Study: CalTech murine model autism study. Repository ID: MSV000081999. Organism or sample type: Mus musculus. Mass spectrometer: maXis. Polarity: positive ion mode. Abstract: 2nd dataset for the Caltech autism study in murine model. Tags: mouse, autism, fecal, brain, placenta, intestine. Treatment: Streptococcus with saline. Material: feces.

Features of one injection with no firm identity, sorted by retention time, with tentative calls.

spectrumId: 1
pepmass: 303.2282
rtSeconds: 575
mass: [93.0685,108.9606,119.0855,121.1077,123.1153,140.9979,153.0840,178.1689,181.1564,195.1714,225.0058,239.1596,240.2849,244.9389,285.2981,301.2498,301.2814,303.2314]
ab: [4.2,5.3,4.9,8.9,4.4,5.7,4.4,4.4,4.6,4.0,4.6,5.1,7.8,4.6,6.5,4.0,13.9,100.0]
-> Fragments with one fitting formula: 123.1153 C9H15+, 93.0685 C7H9+.

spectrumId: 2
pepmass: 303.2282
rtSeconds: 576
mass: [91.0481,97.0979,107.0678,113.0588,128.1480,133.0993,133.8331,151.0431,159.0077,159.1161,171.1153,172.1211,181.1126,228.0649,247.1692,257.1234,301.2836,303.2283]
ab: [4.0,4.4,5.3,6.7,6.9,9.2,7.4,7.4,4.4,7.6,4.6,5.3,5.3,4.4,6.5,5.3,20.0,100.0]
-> Composition C18H32NaO2+; not identified further. Another ion of the same compound would help confirm this.

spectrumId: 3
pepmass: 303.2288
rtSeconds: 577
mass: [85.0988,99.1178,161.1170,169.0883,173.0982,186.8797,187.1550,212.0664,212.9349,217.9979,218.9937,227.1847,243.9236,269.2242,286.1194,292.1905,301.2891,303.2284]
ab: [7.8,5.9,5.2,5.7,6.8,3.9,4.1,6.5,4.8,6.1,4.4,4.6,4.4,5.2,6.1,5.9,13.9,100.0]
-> Composition C18H32NaO2+; not identified further. Another ion of the same compound would help confirm this.

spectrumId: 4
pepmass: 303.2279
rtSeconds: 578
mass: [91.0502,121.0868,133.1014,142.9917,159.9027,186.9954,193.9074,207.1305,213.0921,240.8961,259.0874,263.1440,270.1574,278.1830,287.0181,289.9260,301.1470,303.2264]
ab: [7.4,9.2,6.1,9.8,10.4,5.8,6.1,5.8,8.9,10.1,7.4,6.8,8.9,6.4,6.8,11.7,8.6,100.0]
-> Composition C18H32NaO2+; not identified further. Another ion of the same compound would help confirm this.

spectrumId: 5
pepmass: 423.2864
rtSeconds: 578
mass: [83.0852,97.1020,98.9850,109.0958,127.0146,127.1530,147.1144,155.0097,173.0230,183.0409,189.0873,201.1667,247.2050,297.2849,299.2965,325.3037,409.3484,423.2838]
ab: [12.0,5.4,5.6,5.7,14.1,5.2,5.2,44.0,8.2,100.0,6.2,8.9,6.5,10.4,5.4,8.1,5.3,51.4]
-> Likely formula C21H43O6P ([M+H]+, ion C21H44O6P+). (p = 0.70).
Peaks: 83.0852 C6H11+ | 127.0146 C2H8O4P+ | 155.0097 C3H8O5P+ | 183.0409 C5H12O5P+ | 423.2838 C21H44O6P+ (precursor)

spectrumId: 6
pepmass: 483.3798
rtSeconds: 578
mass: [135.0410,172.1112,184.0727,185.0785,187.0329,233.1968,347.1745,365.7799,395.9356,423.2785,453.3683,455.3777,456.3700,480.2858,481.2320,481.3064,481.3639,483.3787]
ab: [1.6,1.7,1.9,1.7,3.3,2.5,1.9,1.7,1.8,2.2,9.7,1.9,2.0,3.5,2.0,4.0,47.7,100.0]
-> Best ion formula, uncertain: C30H52NaO3+.

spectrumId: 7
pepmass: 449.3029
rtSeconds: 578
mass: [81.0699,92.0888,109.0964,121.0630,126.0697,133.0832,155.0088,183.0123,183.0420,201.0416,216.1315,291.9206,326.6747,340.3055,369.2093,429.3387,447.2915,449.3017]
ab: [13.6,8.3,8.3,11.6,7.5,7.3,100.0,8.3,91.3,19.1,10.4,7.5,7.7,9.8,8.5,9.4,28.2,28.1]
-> Fragments with one fitting formula: 81.0699 C6H9+.

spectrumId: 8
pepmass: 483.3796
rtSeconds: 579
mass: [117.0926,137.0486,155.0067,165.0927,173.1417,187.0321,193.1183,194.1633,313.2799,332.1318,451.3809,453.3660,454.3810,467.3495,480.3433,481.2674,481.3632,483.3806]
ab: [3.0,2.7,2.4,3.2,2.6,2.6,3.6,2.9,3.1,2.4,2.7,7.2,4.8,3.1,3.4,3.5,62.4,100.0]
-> Best ion formula, uncertain: C30H52NaO3+.

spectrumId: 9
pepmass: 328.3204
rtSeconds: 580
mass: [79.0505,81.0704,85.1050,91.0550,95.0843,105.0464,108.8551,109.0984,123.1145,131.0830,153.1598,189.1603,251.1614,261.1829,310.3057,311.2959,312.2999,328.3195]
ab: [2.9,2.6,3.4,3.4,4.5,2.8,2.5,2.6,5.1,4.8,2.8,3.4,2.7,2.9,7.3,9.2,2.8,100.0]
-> Composition C20H42NO2+; not identified further.

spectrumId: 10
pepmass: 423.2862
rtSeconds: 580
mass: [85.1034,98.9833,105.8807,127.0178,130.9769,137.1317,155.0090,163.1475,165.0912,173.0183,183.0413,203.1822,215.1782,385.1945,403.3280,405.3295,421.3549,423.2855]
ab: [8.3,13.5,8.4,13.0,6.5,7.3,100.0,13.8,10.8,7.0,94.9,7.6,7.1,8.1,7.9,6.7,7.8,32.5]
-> Best ion formula, uncertain: C21H44O6P+. (p = 0.60).
Peaks: 98.9833 H4O4P+ | 137.1317 C10H17+ | 155.0090 C3H8O5P+ | 163.1475 C12H19+ | 183.0413 C5H12O5P+ | 215.1782 C16H23+ | 423.2855 C21H44O6P+ (precursor)

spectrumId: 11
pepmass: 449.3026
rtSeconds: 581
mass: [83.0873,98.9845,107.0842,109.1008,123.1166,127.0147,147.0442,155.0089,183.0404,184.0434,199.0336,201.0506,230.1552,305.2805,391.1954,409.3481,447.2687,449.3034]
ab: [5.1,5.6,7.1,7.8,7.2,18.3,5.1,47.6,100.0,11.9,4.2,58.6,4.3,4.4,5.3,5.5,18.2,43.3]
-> Best ion formula, uncertain: C23H46O6P+. (p = 0.58).
Peaks: 98.9845 H4O4P+ | 107.0842 C8H11+ | 109.1008 C8H13+ | 123.1166 C9H15+ | 127.0147 C2H8O4P+ | 147.0442 C9H7O2+ | 155.0089 C3H8O5P+ | 183.0404 C5H12O5P+ | 201.0506 C5H14O6P+ | 449.3034 C23H46O6P+ (precursor)
Candidates for C23H45O6P [M+H]+, with the chance of each: CCCCCC=CCC=CCCCCCCCCOCC(O)COP(=O)(O)OCC (in silico): 0.10 | CCCCCCCCC=CCCCCCCCC1OCC(COP(=O)(OC)OC)O1: 0.05 | something else: 0.85

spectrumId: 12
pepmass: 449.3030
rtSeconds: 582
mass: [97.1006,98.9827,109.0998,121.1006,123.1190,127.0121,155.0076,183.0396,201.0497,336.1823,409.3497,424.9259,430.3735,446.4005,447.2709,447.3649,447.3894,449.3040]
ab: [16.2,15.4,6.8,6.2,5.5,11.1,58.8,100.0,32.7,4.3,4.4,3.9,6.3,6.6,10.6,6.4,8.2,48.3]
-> Ranked ion formulas (unconfirmed): C22H45N2O5S+ (score 0.10, explains 54%). Fragments with one fitting formula: 121.1006 C9H13+, 109.0998 C8H13+, 97.1006 C7H13+.

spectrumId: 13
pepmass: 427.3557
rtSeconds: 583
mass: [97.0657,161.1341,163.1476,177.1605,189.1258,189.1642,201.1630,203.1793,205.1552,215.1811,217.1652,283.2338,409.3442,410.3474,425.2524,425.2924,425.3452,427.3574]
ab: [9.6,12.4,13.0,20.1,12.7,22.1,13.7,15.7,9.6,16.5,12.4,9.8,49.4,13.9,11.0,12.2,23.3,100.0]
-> Composition C29H47O2+; not identified further.

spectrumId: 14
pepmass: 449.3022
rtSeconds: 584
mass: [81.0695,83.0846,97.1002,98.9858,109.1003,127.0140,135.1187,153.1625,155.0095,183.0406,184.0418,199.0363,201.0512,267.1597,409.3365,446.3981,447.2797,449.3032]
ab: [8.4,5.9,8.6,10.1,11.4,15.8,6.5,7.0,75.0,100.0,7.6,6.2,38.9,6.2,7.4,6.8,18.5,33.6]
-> Best ion formula, uncertain: C23H46O6P+. (p = 0.58).
Peaks: 81.0695 C6H9+ | 83.0846 C6H11+ | 97.1002 C7H13+ | 109.1003 C8H13+ | 127.0140 C2H8O4P+ | 153.1625 C11H21+ | 155.0095 C3H8O5P+ | 183.0406 C5H12O5P+ | 199.0363 C5H12O6P+ | 201.0512 C5H14O6P+ | 449.3032 C23H46O6P+ (precursor)
Candidates for C23H45O6P [M+H]+, with the chance of each: CCCCCC=CCC=CCCCCCCCCOCC(O)COP(=O)(O)OCC (in silico): 0.10 | CCCCCCCCC=CCCCCCCCC1OCC(COP(=O)(OC)OC)O1: 0.05 | something else: 0.85

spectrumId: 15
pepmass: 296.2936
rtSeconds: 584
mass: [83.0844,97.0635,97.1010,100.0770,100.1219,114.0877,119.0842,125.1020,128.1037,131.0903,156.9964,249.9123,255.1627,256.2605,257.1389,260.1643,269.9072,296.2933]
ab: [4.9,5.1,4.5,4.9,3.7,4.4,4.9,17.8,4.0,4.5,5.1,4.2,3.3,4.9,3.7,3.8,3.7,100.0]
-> Best ion formula, uncertain: C19H38NO+. This spectrum alone may not be enough to confirm it.

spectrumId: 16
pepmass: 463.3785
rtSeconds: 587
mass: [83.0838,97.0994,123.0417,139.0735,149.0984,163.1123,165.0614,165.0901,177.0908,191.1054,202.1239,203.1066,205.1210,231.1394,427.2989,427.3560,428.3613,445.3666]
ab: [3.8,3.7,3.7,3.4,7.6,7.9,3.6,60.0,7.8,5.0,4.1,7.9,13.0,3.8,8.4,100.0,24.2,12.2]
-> Tentatively Cc1c(C)c2c(c(C)c1O)CCC(C)(CCCC(C)CCCC(C)(O)CCCC(C)(C)O)O2 or a related isomer (C29H50O4, [M+H]+). (p = 0.51).
Peaks: 165.0901 C10H13O2+ | 177.0908 C11H13O2+ | 191.1054 C12H15O2+ | 203.1066 C13H15O2+ | 205.1210 C13H17O2+ | 427.3560 C29H47O2+ loss of 2 H2O | 445.3666 C29H49O3+ loss of H2O
Candidates for C29H50O4 [M+H]+, with the chance of each: Cc1c(C)c2c(c(C)c1O)CCC(C)(CCCC(C)CCCC(C)(O)CCCC(C)(C)O)O2: 0.37 | CC1=C(C)C(=O)C(CCC(C)(O)CCCC(C)CCCC(C)CCCC(C)(C)O)=C(C)C1=O: 0.10 | Cc1c(C)c2c(c(C)c1O)CCC(C)(CCCC(C)CC(O)CC(C)CCCC(C)(C)O)O2: 0.09 | Cc1c(C)c2c(c(C)c1O)CC(O)C(C)(CCCC(C)CCCC(C)CCCC(C)CO)O2 (in silico): 0.04 | something else: 0.40

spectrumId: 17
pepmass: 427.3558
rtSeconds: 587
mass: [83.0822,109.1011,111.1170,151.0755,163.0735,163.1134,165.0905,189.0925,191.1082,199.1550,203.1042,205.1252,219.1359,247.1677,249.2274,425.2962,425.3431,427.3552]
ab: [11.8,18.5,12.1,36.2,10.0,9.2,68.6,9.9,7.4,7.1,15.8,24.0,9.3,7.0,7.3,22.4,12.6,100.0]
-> Likely formula C29H46O2 ([M+H]+, ion C29H47O2+). Likely class: Prenol lipids. (p = 0.81).
Peaks: 109.1011 C8H13+ | 111.1170 C8H15+ | 151.0755 C9H11O2+ | 163.0735 C10H11O2+ | 165.0905 C10H13O2+ | 219.1359 C14H19O2+ | 247.1677 C16H23O2+ loss of C13H24 | 427.3552 C29H47O2+ (precursor)
Candidates for C29H46O2 [M+H]+, with the chance of each: CC(C)=CCCC(C)=CCCC(C)CCCC1(C)CCc2c(C)c(O)c(C)c(C)c2O1: 0.32 | Cc1c(C)c2c(c(C)c1O)CCC(C)(CCCC(C)CC=CC(C)C=CCC(C)C)O2: 0.07 | CC(C)=CCCC(C)CCCC(C)=CCCC1(C)CCc2c(C)c(O)c(C)c(C)c2O1 (in silico): 0.03 | something else: 0.58

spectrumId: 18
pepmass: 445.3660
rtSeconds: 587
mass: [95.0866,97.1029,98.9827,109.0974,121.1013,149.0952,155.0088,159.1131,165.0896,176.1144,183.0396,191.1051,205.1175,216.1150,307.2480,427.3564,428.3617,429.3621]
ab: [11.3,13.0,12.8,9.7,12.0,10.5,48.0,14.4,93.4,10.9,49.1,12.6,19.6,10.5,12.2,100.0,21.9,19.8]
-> Composition C29H49O3+; not identified further. This scan alone may not settle the call.

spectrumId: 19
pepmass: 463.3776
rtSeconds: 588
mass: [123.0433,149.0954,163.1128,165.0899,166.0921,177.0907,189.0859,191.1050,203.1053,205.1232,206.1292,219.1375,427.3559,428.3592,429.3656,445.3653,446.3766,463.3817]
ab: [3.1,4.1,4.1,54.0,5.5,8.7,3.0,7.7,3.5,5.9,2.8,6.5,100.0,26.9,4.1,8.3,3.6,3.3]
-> Tentatively Cc1c(C)c2c(c(C)c1O)CCC(C)(CCCC(C)CCCC(C)(O)CCCC(C)(C)O)O2 or a related isomer (C29H50O4, [M+H]+). (p = 0.51).
Peaks: 149.0954 C10H13O+ | 165.0899 C10H13O2+ | 177.0907 C11H13O2+ | 191.1050 C12H15O2+ | 219.1375 C14H19O2+ | 427.3559 C29H47O2+ loss of 2 H2O | 445.3653 C29H49O3+ loss of H2O
Candidates for C29H50O4 [M+H]+, with the chance of each: Cc1c(C)c2c(c(C)c1O)CCC(C)(CCCC(C)CCCC(C)(O)CCCC(C)(C)O)O2: 0.37 | CC1=C(C)C(=O)C(CCC(C)(O)CCCC(C)CCCC(C)CCCC(C)(C)O)=C(C)C1=O: 0.10 | Cc1c(C)c2c(c(C)c1O)CCC(C)(CCCC(C)CC(O)CC(C)CCCC(C)(C)O)O2: 0.09 | Cc1c(C)c2c(c(C)c1O)CC(O)C(C)(CCCC(C)CCCC(C)CCCC(C)CO)O2 (in silico): 0.04 | something else: 0.40

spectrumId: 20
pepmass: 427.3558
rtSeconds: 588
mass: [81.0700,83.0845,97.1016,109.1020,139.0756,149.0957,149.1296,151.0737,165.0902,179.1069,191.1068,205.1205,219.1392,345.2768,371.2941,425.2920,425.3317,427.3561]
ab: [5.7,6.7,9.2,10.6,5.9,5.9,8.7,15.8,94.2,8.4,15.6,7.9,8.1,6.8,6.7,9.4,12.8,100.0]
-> Likely formula C29H46O2 ([M+H]+, ion C29H47O2+). Likely class: Prenol lipids. (p = 0.86).
Peaks: 81.0700 C6H9+ | 83.0845 C6H11+ | 97.1016 C7H13+ | 139.0756 C8H11O2+ | 149.0957 C10H13O+ | 151.0737 C9H11O2+ | 165.0902 C10H13O2+ | 191.1068 C12H15O2+ | 205.1205 C13H17O2+ | 345.2768 C23H37O2+ loss of C6H10 | 371.2941 C25H39O2+ loss of C4H8 | 427.3561 C29H47O2+ (precursor)
Candidates for C29H46O2 [M+H]+, with the chance of each: CC(C)=CCCC(C)=CCCC(C)CCCC1(C)CCc2c(C)c(O)c(C)c(C)c2O1: 0.29 | Cc1c(C)c2c(c(C)c1O)CCC(C)(CCCC(C)CC=CC(C)C=CCC(C)C)O2: 0.09 | C=CC(C(C)CCC=C(C)CCCC(C)C)C1(C)CCc2c(C)c(O)c(C)c(C)c2O1: 0.07 | something else: 0.55

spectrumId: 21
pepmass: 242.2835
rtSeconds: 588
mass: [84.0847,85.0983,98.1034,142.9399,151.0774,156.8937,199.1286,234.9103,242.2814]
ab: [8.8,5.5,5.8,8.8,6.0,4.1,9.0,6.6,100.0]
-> Composition C16H36N+; not identified further.

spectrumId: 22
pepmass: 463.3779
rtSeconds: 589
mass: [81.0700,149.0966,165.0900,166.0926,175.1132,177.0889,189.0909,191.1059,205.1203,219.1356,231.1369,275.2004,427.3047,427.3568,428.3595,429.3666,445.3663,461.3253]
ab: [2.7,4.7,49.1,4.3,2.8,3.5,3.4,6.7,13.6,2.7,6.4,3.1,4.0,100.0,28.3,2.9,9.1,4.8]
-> Tentatively Cc1c(C)c2c(c(C)c1O)CCC(C)(CCCC(C)CCCC(C)(O)CCCC(C)(C)O)O2 or a related isomer (C29H50O4, [M+H]+). Likely class: Prenol lipids. (p = 0.51).
Peaks: 165.0900 C10H13O2+ | 191.1059 C12H15O2+ | 205.1203 C13H17O2+ | 231.1369 C15H19O2+ | 427.3568 C29H47O2+ loss of 2 H2O | 445.3663 C29H49O3+ loss of H2O
Candidates for C29H50O4 [M+H]+, with the chance of each: Cc1c(C)c2c(c(C)c1O)CCC(C)(CCCC(C)CCCC(C)(O)CCCC(C)(C)O)O2: 0.37 | CC1=C(C)C(=O)C(CCC(C)(O)CCCC(C)CCCC(C)CCCC(C)(C)O)=C(C)C1=O: 0.10 | Cc1c(C)c2c(c(C)c1O)CCC(C)(CCCC(C)CC(O)CC(C)CCCC(C)(C)O)O2: 0.09 | Cc1c(C)c2c(c(C)c1O)CC(O)C(C)(CCCC(C)CCCC(C)CCCC(C)CO)O2 (in silico): 0.04 | something else: 0.40

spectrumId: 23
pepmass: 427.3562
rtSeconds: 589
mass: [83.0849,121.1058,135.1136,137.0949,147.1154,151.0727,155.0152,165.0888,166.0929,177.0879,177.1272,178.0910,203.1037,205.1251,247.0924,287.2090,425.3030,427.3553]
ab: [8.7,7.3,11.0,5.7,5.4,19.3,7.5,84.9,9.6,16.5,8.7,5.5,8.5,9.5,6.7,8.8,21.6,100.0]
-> Likely formula C29H46O2 ([M+H]+, ion C29H47O2+). Some main peaks are unassigned, so the spectrum may be mixed.

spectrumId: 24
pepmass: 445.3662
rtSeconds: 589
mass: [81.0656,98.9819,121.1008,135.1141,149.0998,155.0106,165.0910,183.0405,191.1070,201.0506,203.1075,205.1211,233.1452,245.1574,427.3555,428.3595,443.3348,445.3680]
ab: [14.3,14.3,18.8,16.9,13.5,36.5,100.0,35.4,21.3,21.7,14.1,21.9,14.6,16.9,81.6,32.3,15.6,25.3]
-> Composition C29H49O3+; not identified further. This scan alone may not settle the call.

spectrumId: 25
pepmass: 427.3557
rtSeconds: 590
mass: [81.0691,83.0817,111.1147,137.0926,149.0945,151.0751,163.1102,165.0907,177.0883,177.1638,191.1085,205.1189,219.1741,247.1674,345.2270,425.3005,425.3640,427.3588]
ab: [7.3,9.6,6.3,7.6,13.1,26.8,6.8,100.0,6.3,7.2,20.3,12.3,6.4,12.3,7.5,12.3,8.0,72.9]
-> Ranked ion formulas (unconfirmed): C29H47O2+ (score 0.77, explains 52%). If C29H47O2+: fragment formulas: 247.1674 C16H23O2+, 219.1741 C15H23O+, 177.1638 C13H21+, 165.0907 C10H13O2+, 163.1102 C11H15O+, 151.0751 C9H11O2+, 149.0945 C10H13O+, 81.0691 C6H9+.
